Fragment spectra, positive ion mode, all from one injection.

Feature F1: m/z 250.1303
[84.044, 341] (C4H6NO+)
[86.096, 63] (C5H12N+)
[96.048, 88]
[97.028, 87] (C5H5O2+)
[98.059, 112] (C5H8NO+)
[126.056, 723] (C6H8NO2+)
[137.045, 131] (C4H9O5+)
[138.056, 281] (C7H8NO2+)
[144.066, 458] (C6H10NO3+)
[150.059, 64]
[152.031, 64]
[168.068, 204] (C8H10NO3+ loss of C2H10O3)
[186.077, 398] (C8H12NO4+ loss of C2H8O2)
[187.113, 48]
[204.055, 55]
[204.087, 999] (C8H14NO5+ loss of C2H6O)
[205.094, 56]
[250.132, 127] (C10H20NO6+ (precursor))
Annotation?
Tentatively CCOC1OC(CO)C(O)C(O)C1NC(C)=O (C10H19NO6, [M+H]+). Likely class: Organooxygen compounds. (p = 0.59). Eluted at 1.5 min.
Candidates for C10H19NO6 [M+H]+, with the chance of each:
- CCOC1OC(CO)C(O)C(O)C1NC(C)=O: 0.59
- something else: 0.41

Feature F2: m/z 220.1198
[87.078, 25]
[90.055, 149] (C3H8NO2+)
[103.074, 33]
[113.061, 29] (C6H9O2+)
[120.092, 36]
[124.077, 125] (C7H10NO+ loss of C2H8O4)
[126.056, 56] (C6H8NO2+ loss of C3H10O3)
[136.079, 57]
[142.086, 39] (C7H12NO2+ loss of C2H6O3)
[160.092, 33]
[166.087, 39] (C9H12NO2+ loss of 3 H2O)
[174.112, 30] (C8H16NO3+ loss of CH2O2)
[174.987, 46]
[175.090, 30]
[184.099, 121] (C9H14NO3+ loss of 2 H2O)
[202.108, 181] (C9H16NO4+ loss of H2O)
[210.110, 29]
[220.118, 999] (C9H18NO5+ (precursor))
What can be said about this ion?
Tentatively pantothenic acid, CC(C)(CO)C(O)C(=O)NCCC(=O)O (C9H17NO5, [M+H]+). (p = 0.58). Eluted at 1.5 min.
Candidates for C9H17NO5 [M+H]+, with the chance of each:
- pantothenic acid, CC(C)(CO)C(O)C(=O)NCCC(=O)O: 0.58
- something else: 0.42

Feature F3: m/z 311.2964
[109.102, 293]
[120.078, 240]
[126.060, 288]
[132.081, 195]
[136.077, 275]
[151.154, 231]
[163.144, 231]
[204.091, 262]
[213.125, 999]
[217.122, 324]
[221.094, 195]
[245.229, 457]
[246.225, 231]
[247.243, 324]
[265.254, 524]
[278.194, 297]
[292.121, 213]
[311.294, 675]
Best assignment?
Ion formula probably C20H39O2+. Eluted at 1.6 min.

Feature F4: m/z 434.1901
[126.059, 28]
[137.082, 28]
[159.114, 28] (C7H15N2O2+)
[169.096, 102]
[201.069, 55]
[217.089, 34]
[257.206, 52] (C14H29N2S+)
[265.087, 29]
[272.114, 44]
[273.108, 33]
[323.159, 41] (C12H27N4O2S2+)
[333.291, 28]
[348.149, 36] (C16H22N5O2S+ loss of CH10O2S)
[374.175, 30]
[392.184, 49] (C15H30N5O3S2+ loss of C2H2O)
[396.265, 29]
[416.180, 38] (C17H30N5O3S2+ loss of H2O)
[434.190, 999] (C17H32N5O4S2+ (precursor))
Identity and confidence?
C17H32N5O4S2+; most likely C17H31N5O4S2 as [M+H]+. No structure assigned. This scan alone may not settle the call. (p = 0.81). Eluted at 1.6 min.

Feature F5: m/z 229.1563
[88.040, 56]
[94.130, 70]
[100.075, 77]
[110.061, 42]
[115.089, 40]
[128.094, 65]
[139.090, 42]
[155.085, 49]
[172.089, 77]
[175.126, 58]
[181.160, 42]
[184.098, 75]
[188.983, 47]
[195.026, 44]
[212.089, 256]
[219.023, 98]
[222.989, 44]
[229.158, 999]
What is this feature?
Ion formula probably C11H21N2O3+. This scan alone may not settle the call. Eluted at 1.6 min.

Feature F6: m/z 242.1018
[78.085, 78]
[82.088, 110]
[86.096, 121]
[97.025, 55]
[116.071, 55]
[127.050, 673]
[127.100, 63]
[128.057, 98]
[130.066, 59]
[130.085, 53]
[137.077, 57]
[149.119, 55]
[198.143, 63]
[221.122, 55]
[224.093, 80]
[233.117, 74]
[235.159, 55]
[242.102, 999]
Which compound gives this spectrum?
Ion formula probably C11H16NO5+. This scan alone may not settle the call. Eluted at 1.6 min.

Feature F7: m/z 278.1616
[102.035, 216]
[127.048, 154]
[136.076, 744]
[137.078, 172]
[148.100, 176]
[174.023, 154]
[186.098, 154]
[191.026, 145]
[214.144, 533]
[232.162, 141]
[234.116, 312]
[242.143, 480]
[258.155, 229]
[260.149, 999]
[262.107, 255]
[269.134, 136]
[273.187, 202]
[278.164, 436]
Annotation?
Composition C12H24NO6+; not identified further. This scan alone may not settle the call. Eluted at 1.6 min.

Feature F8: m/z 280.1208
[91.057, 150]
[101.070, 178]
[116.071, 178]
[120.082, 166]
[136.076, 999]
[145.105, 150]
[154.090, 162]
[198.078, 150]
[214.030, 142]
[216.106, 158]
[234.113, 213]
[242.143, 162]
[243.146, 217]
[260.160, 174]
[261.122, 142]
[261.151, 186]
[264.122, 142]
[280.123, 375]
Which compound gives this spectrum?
Ion formula probably C14H18NO5+. This scan alone may not settle the call. Eluted at 1.7 min.

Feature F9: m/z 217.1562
[86.095, 47]
[100.077, 159] (C5H10NO+)
[117.073, 37]
[118.086, 63] (C5H12NO2+ loss of C5H9NO)
[121.064, 41]
[130.050, 43] (C5H8NO3+ loss of C5H13N)
[154.120, 120]
[168.003, 46]
[173.125, 41]
[173.990, 42]
[192.085, 38]
[193.137, 65]
[199.075, 40]
[200.129, 585] (C10H18NO3+ loss of NH3)
[201.130, 56]
[202.144, 65]
[203.082, 69]
[217.157, 999] (C10H21N2O3+ (precursor))
What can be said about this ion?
Ion formula probably C10H21N2O3+. (p = 0.57). Eluted at 1.7 min.

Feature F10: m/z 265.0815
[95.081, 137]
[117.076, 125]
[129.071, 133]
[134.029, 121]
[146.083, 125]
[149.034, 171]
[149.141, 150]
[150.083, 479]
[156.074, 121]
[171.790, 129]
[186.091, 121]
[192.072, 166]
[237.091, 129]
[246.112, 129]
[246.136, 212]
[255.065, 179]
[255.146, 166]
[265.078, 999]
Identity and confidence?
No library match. Formula: undetermined. Eluted at 1.7 min.

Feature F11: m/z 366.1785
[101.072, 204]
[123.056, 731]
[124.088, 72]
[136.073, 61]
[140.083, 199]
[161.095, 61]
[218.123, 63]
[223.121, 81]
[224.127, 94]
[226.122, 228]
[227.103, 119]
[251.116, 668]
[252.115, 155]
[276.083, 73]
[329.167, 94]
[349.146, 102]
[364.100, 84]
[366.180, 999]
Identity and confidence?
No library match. Formula: undetermined. By mass alone: 101.072 C4H9N2O+. Eluted at 1.7 min.

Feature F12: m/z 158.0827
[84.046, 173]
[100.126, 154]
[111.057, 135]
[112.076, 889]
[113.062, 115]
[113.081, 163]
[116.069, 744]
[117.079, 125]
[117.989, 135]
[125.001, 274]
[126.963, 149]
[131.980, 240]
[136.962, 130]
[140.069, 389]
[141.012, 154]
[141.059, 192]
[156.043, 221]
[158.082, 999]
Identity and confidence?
Tentatively N-acetylproline, CC(=O)N1CCCC1C(=O)O or a related isomer (C7H11NO3, [M+H]+). Eluted at 1.7 min.

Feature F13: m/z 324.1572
[86.101, 228]
[120.081, 999] (C8H10N+)
[121.091, 97]
[136.080, 120]
[159.078, 108] (C6H11N2O3+)
[173.097, 101] (C12H13O+)
[176.111, 301]
[177.088, 493] (C6H13N2O4+)
[186.093, 145] (C12H12NO+)
[211.109, 99] (C10H15N2O3+)
[213.126, 143] (C10H17N2O3+)
[221.133, 419]
[249.124, 845] (C13H17N2O3+ loss of C2H5NO2)
[266.264, 131]
[304.122, 94]
[306.156, 145]
[307.159, 129]
[324.156, 504] (C15H22N3O5+ (precursor))
Annotation?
Ion formula probably C15H22N3O5+. (p = 0.58). Eluted at 1.7 min.
Candidates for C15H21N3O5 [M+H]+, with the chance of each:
- NC(Cc1ccccc1)C(=O)NC(CCO)C(=O)NCC(=O)O (in silico): 0.08
- Phe-Thr-Gly, CC(O)C(NC(=O)C(N)Cc1ccccc1)C(=O)NCC(=O)O: 0.07
- Thr-Phe-Gly, CC(O)C(N)C(=O)NC(Cc1ccccc1)C(=O)NCC(=O)O: 0.03
- something else: 0.82

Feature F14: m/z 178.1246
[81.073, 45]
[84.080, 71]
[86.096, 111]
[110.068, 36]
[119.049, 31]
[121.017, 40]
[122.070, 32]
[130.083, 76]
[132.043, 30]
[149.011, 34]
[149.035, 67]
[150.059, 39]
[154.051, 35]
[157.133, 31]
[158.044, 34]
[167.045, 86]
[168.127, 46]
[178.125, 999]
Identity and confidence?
Ion formula probably C11H16NO+. This scan alone may not settle the call. Eluted at 1.7 min.

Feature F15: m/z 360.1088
[81.035, 188] (C5H5O+)
[84.079, 62]
[86.097, 61] (C5H12N+)
[116.073, 91]
[129.103, 90] (C6H13N2O+)
[130.087, 61] (C6H12NO2+)
[133.032, 61]
[136.063, 999]
[175.121, 82] (C6H15N4O2+)
[230.078, 59]
[243.134, 65]
[244.082, 59]
[245.114, 61]
[317.205, 66]
[343.160, 73]
[358.198, 281]
[358.250, 87]
[360.113, 194]
What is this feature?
Tentatively CCOP(=O)(O)OCC1OC(n2cnc3c(N)ncnc32)CC1O or a related isomer (C12H18N5O6P, [M+H]+). This scan alone may not settle the call. (p = 0.51). Eluted at 1.8 min.
Candidates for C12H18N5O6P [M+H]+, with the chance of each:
- CCOP(=O)(O)OCC1OC(n2cnc3c(N)ncnc32)CC1O: 0.36
- something else: 0.64

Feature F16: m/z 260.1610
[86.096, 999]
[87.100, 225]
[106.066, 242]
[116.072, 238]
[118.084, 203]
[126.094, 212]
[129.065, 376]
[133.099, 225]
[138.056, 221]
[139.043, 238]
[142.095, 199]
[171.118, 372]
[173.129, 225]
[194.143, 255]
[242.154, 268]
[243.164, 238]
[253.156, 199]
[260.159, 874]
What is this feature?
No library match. Formula: undetermined. By mass alone: 116.072 C5H10NO2+, 106.066 C7H8N+, 86.096 C5H12N+. Often a marker: 86.096 (leucine or isoleucine immonium); isomers are possible. Eluted at 1.8 min.

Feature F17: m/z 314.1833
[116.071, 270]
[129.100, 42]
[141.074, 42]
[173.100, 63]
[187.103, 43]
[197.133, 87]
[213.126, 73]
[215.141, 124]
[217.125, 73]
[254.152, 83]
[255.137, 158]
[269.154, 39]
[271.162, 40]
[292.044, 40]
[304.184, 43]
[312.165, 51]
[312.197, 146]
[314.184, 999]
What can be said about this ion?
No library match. Formula: undetermined. By mass alone: 116.071 C5H10NO2+. Eluted at 1.8 min.

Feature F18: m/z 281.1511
[91.054, 96] (C7H7+)
[117.075, 92]
[119.049, 107] (C8H7O+)
[126.056, 104] (C6H8NO2+)
[129.070, 111] (C10H9+)
[136.076, 999] (C8H10NO+)
[137.079, 170]
[147.115, 86] (C6H15N2O2+)
[156.079, 92]
[158.096, 94]
[174.092, 96] (C11H12NO+)
[175.086, 100] (C10H11N2O+)
[205.102, 127]
[216.091, 90]
[254.153, 92]
[263.099, 88]
[279.133, 135]
[281.152, 342] (C14H21N2O4+ (precursor))
What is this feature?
C14H21N2O4+; most likely C14H20N2O4 as [M+H]+. No structure assigned. This scan alone may not settle the call. (p = 0.89). Eluted at 1.8 min.
Candidates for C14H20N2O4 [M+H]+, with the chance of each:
- Tyrosyl-Valine, CC(C)C(NC(=O)C(N)Cc1ccc(O)cc1)C(=O)O: 0.26
- CCCC(NC(=O)C(N)Cc1ccc(O)cc1)C(=O)O (in silico): 0.04
- something else: 0.70

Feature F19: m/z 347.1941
[86.096, 343] (C5H12N+)
[105.067, 340] (C3H9N2O2+)
[120.081, 279] (C8H10N+)
[150.091, 229]
[151.090, 369]
[185.167, 259] (C10H21N2O+)
[186.113, 299] (C9H16NO3+)
[197.128, 293]
[199.073, 241] (C8H11N2O4+)
[200.134, 244]
[215.141, 253] (C10H19N2O3+)
[216.100, 497] (C8H14N3O4+)
[281.196, 999]
[282.206, 229]
[295.169, 229]
[327.188, 473]
[345.194, 854]
[347.194, 987] (C14H27N4O6+ (precursor))
Best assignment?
Ion formula probably C14H27N4O6+. This scan alone may not settle the call. (p = 0.79). Eluted at 1.8 min.
Candidates, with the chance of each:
- Ser-Gln-Leu, CC(C)CC(NC(=O)C(CCC(N)=O)NC(=O)C(N)CO)C(=O)O as [M+H]+: 0.10
- Ser-Gln-Ile, CCC(C)C(NC(=O)C(CCC(N)=O)NC(=O)C(N)CO)C(=O)O as [M+H]+: 0.04
- COC(=O)C=CC(=O)NCC(NC(=O)C(N)CC(C)C)C(=O)O as [M+NH4]+: 0.03
- something else: 0.83

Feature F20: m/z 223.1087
[86.096, 132] (C5H12N+)
[102.039, 98]
[110.072, 88]
[120.080, 676] (C8H10N+)
[121.081, 166]
[129.102, 460]
[130.070, 140]
[155.038, 100]
[166.086, 999] (C9H12NO2+ loss of C2H3NO)
[167.094, 91]
[168.077, 142]
[172.141, 83]
[174.069, 110]
[177.082, 95]
[177.103, 240] (C10H13N2O+ loss of CH2O2)
[182.089, 95]
[201.127, 130]
[223.110, 661] (C11H15N2O3+ (precursor))
What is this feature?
Tentatively Glycyl-phenylalanine, NCC(=O)NC(Cc1ccccc1)C(=O)O or a related isomer (C11H14N2O3, [M+H]+). Likely class: Carboxylic acids and derivatives. (p = 0.58). Eluted at 1.9 min.
Candidates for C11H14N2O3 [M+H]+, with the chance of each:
- Glycyl-phenylalanine, NCC(=O)NC(Cc1ccccc1)C(=O)O: 0.58
- something else: 0.42

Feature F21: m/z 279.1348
[86.097, 75] (C5H12N+)
[114.060, 57]
[116.070, 560] (C5H10NO2+)
[119.050, 68] (C8H7O+)
[120.080, 62] (C8H10N+)
[136.076, 999] (C8H10NO+)
[137.078, 68]
[143.120, 45] (C7H15N2O+)
[159.091, 41] (C10H11N2+)
[166.047, 50]
[175.083, 65]
[214.270, 41]
[231.083, 55]
[248.160, 41]
[262.107, 108] (C14H16NO4+ loss of NH3)
[273.163, 60]
[279.137, 782] (C14H19N2O4+ (precursor))
Annotation?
Tentatively tyrosyl-proline, NC(Cc1ccc(O)cc1)C(=O)N1CCCC1C(=O)O or a related isomer (C14H18N2O4, [M+H]+). Likely class: Carboxylic acids and derivatives. (p = 0.65). Eluted at 1.9 min.
Candidates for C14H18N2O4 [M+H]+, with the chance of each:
- tyrosyl-proline, NC(Cc1ccc(O)cc1)C(=O)N1CCCC1C(=O)O: 0.22
- something else: 0.78

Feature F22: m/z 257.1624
[84.046, 47] (C4H6NO+)
[84.959, 35]
[86.095, 63]
[112.051, 86] (C4H6N3O+)
[120.081, 43] (C8H10N+)
[127.057, 36]
[130.088, 39] (C6H12NO2+)
[134.103, 34]
[142.096, 45]
[160.109, 45] (C6H14N3O2+ loss of C5H7NO)
[175.121, 53] (C6H15N4O2+ loss of C5H6O)
[197.130, 146] (C10H17N2O2+ loss of CH4N2O)
[198.114, 451] (C10H16NO3+ loss of CH5N3)
[199.116, 85]
[212.124, 40]
[233.035, 35]
[242.148, 45]
[257.164, 999] (C11H21N4O3+ (precursor))
Best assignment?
C11H21N4O3+; most likely C11H20N4O3 as [M+H]+. No structure assigned. Likely class: Carboxylic acids and derivatives. This scan alone may not settle the call. (p = 0.90). Eluted at 1.9 min.
Candidates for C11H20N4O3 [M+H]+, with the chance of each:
- N=C(N)NCCCCC(=O)N1CCCC1C(=O)O (in silico): 0.10
- something else: 0.90

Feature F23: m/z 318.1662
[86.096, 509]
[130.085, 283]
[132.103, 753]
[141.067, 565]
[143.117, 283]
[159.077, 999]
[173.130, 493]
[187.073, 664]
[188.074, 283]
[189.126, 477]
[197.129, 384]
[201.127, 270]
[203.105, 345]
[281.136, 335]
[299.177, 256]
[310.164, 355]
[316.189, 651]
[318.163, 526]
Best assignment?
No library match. Formula: undetermined. By mass alone: 86.096 C5H12N+. Often a marker: 86.096 (leucine or isoleucine immonium); isomers are possible. Eluted at 1.9 min.

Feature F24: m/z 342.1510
[84.079, 176]
[110.074, 206]
[112.052, 250] (C4H6N3O+)
[116.070, 356]
[136.082, 153]
[190.065, 329]
[199.093, 499] (C9H15N2OS+)
[201.126, 155] (C9H17N2O3+)
[211.108, 216] (C10H15N2O3+)
[213.125, 231] (C10H17N2O3+)
[227.085, 299] (C10H15N2O2S+)
[228.139, 214]
[229.125, 246]
[230.114, 189] (C9H16N3O4+)
[296.201, 206]
[340.143, 199]
[340.184, 422]
[342.152, 999] (C15H24N3O4S+ (precursor))
Annotation?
Ion formula probably C15H24N3O4S+. Another ion of the same compound would help confirm this. (p = 0.52). Eluted at 1.9 min.

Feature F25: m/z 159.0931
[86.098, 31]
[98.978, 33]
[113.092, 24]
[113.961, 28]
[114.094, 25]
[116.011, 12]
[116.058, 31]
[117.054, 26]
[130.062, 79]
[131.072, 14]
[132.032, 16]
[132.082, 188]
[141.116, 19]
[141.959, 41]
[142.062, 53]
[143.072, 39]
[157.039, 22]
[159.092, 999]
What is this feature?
Composition C10H11N2+; not identified further. This scan alone may not settle the call. Eluted at 1.9 min.

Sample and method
Organism or sample type: Mus musculus
MS platform: maXis
Preparation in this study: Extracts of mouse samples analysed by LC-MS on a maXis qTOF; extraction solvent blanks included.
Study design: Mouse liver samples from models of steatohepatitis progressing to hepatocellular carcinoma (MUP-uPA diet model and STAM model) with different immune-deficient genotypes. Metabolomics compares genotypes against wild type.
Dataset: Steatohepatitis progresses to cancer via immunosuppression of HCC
Tags: HCC, NAFLD, NASH
